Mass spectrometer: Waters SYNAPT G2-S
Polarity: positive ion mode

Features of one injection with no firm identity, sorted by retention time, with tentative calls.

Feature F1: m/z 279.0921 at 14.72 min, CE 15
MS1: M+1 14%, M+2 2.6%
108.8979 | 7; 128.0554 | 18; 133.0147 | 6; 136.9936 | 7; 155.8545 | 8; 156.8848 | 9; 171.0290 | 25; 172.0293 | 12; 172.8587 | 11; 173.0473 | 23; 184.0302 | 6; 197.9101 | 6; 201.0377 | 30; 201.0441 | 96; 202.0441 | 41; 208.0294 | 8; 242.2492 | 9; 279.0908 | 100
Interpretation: Triphenylphosphine oxide, O=P(c1ccccc1)(c1ccccc1)c1ccccc1; C18H15OP, [M+H]+. No standard was run.

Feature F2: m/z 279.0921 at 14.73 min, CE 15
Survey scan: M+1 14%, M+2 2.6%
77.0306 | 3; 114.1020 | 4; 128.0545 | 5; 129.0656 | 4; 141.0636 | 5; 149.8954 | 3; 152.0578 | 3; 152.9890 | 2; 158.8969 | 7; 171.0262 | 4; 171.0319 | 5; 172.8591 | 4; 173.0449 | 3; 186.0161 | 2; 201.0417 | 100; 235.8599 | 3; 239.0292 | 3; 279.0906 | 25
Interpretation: Tentative composition C18H16OP+. Some main peaks are unassigned, so the spectrum may be mixed.

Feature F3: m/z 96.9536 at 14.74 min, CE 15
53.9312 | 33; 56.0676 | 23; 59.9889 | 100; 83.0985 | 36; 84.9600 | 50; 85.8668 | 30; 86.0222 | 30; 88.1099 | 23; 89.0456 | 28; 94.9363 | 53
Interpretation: Unassigned.
